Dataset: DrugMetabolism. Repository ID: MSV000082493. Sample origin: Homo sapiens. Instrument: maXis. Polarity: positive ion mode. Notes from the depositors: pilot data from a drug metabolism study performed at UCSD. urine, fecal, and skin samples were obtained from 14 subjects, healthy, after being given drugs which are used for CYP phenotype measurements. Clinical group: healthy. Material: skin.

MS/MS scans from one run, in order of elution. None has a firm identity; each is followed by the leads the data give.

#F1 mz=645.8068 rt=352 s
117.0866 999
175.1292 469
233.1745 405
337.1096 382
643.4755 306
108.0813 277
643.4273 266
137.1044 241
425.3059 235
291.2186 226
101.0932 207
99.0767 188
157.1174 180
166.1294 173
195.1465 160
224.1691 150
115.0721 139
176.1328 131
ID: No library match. Formula: undetermined. Small ions: 108.0813 C7H10N+.

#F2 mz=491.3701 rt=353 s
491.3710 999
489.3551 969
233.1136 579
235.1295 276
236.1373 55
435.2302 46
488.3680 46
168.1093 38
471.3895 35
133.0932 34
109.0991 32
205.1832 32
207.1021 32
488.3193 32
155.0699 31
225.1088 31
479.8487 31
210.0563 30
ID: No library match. Formula: undetermined.

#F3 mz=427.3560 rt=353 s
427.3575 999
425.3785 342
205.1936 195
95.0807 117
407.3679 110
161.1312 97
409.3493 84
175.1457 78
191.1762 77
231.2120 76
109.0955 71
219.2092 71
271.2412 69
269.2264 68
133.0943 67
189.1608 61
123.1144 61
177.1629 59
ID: Main product ions: 205.1936 C15H25+, 175.1457 C13H19+, 161.1312 C12H17+. Ion C29H47O2+, likely [M+H]+ of C29H46O2; structure open.

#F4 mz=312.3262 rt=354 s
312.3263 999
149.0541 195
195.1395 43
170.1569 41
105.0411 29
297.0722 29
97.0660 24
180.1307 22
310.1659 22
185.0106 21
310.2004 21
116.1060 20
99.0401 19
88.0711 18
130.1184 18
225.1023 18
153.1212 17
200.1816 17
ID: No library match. Formula: undetermined. Small ions: 97.0660 C6H9O+.

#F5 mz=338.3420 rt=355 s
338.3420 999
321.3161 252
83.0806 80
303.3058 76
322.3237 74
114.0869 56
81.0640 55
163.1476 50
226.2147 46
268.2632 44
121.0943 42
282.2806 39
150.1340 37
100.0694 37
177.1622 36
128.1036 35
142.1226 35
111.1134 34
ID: Fragments: 321.3161 C22H41O+, 303.3058 C22H39+, 163.1476 C12H19+. Probably FA 22:1 amide, C22H43NO, as [M+H]+. Confidence 0.89.

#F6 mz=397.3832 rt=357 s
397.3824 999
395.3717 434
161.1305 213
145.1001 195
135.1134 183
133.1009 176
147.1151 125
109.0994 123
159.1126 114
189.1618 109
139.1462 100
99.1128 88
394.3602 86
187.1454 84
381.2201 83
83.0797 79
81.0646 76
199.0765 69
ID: Main product ions: 161.1305 C12H17+, 145.1001 C11H13+. Ion formula probably C29H49+.

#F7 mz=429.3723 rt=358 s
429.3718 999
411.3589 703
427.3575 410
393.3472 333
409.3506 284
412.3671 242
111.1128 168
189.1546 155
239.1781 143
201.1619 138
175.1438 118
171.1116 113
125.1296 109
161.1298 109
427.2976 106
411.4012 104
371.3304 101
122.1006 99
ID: Peaks explained: 411.3589 C29H47O+, 393.3472 C29H45+, 201.1619 C15H21+. The ion is C29H49O2+.

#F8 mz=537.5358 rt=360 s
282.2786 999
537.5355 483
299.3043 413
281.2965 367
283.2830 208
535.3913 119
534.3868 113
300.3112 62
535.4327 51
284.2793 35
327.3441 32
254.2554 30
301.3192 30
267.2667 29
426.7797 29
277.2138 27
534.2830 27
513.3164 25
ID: Peaks explained: 299.3043 C18H39N2O+, 282.2786 C18H36NO+, 281.2965 C18H37N2+. Tentatively N-[2-(hexadecanoylamino)ethyl]hexadecanamide, CCCCCCCCCCCCCCCC(=O)NCCNC(=O)CCCCCCCCCCCCCCC or a related isomer (C34H68N2O2, [M+H]+). Class: Fatty Acyls. Confidence 0.64.
Possible structures for C34H68N2O2 [M+H]+ (probability): N-[2-(hexadecanoylamino)ethyl]hexadecanamide, CCCCCCCCCCCCCCCC(=O)NCCNC(=O)CCCCCCCCCCCCCCC (64%) | something else (36%)

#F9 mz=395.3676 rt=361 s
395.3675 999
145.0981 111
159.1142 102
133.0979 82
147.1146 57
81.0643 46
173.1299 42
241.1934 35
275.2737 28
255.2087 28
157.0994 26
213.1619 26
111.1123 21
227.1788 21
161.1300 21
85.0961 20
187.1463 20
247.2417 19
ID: Main product ions: 241.1934 C18H25+, 173.1299 C13H17+, 147.1146 C11H15+. Ion formula probably C29H47+.

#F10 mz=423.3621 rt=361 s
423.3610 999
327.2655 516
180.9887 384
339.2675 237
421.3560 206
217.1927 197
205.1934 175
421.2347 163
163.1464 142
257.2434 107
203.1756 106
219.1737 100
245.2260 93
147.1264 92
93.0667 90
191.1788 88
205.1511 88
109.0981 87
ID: Peaks explained: 339.2675 C24H35O+, 327.2655 C23H35O+, 217.1927 C16H25+. Ion formula probably C30H47O+.

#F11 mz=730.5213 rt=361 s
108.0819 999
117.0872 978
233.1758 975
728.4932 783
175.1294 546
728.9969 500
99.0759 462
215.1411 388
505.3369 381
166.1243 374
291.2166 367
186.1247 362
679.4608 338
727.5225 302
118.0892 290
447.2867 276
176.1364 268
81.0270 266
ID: Ion formula probably C41H74NNaO6P+. This ion alone may not settle the call.

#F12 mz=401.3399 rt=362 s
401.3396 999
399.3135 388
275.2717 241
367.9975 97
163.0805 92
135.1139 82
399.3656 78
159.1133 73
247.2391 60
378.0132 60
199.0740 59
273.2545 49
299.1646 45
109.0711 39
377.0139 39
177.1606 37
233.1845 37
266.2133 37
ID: The ion is C27H45O2+. A better scan would help confirm this.

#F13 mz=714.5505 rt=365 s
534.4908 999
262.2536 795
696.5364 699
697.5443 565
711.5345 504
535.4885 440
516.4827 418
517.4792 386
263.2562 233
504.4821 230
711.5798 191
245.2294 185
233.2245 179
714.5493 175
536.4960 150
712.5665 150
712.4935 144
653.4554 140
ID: Main product ions: 534.4908 C34H64NO3+, 262.2536 C18H32N+. Probably HexCer 34:2;O3, C40H75NO9, as [M+H]+. Confidence 0.75.

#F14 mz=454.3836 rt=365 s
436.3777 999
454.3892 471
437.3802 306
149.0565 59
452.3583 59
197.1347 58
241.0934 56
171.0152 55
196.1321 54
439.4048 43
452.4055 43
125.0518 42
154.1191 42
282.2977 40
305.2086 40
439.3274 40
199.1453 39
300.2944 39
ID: Ion formula probably C27H52NO4+. A better scan would help confirm this. Confidence 0.79.

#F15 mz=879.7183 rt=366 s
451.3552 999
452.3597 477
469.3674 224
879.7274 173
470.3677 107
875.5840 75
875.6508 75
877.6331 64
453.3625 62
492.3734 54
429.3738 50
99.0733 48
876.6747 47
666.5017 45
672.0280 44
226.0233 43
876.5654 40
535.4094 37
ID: Ion formula probably C58H96NaO4+. Class: Steroids and steroid derivatives. Confidence 0.88.

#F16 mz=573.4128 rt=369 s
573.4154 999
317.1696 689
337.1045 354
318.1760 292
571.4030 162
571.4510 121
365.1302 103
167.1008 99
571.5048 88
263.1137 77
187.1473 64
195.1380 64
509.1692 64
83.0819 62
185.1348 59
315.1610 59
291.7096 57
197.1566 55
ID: Ion formula probably C33H58NaO6+. A better scan would help confirm this.

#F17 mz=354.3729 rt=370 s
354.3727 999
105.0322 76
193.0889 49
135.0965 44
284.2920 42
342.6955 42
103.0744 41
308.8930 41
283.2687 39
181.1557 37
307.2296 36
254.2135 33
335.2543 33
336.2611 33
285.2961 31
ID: Ion formula probably C23H48NO+. A better scan would help confirm this.

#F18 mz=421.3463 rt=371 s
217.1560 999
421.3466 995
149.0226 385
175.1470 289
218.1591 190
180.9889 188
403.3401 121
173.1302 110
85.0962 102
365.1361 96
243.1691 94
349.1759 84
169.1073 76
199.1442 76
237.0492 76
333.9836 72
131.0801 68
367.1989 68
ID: Ion formula probably C30H45O+. A better scan would help confirm this. Confidence 0.80.
Possible structures for C30H46O2 [M+H-H2O]+ (probability): CC(C)C1C(O)CC2(C)CCC3(C)C(=CCC4C5(C)C=CC(=O)C(C)(C)C5CCC43C)C12 (10%) | something else (90%)

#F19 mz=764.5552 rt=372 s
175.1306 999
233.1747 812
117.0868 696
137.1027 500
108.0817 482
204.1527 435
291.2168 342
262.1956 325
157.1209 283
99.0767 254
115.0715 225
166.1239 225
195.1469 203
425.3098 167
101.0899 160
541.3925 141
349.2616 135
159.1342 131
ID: A weak lead: HexCer 36:2;O3, C42H79NO9, [M+Na]+. This ion alone may not settle the call. Confidence 0.66.

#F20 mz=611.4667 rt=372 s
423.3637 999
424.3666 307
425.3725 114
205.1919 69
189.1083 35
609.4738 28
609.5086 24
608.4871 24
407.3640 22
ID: Assigned ions: 423.3637 C30H47O+, 205.1919 C15H25+. Ion C39H63O5+, likely [M+H]+ of C39H62O5; structure open. Class: Prenol lipids. Confidence 0.88.

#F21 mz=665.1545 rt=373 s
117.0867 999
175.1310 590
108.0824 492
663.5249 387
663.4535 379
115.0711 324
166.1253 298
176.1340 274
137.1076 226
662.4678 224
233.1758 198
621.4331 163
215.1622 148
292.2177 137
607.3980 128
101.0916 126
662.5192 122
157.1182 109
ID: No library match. Candidate ion formulas, none certain: C26H29BrF3N10O3+ (65% of fragment height). Small ions: 137.1076 C8H13N2+.

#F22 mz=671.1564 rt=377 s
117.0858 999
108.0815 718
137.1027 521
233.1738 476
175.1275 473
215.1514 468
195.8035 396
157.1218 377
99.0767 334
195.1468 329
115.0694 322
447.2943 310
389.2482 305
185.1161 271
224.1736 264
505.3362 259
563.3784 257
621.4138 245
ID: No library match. Formula: undetermined. Small ions: 108.0815 C7H10N+.

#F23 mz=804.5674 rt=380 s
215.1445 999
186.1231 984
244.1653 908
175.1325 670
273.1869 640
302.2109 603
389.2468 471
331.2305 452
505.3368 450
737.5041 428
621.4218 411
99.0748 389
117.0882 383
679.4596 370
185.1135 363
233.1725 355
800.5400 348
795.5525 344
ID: Ion formula probably C45H79N3O7P+. This ion alone may not settle the call. Confidence 0.53.

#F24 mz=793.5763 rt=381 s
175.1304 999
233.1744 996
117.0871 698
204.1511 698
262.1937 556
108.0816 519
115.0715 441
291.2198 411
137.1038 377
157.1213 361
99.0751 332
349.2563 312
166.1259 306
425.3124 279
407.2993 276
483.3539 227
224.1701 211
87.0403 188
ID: Ion formula probably C46H82O8P+. This ion alone may not settle the call. Confidence 0.51.

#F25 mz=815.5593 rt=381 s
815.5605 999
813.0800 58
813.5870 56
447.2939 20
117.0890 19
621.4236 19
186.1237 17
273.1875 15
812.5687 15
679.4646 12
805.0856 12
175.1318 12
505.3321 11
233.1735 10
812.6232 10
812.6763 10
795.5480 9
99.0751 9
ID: Ion formula probably C46H81NaO8P+. This ion alone may not settle the call.
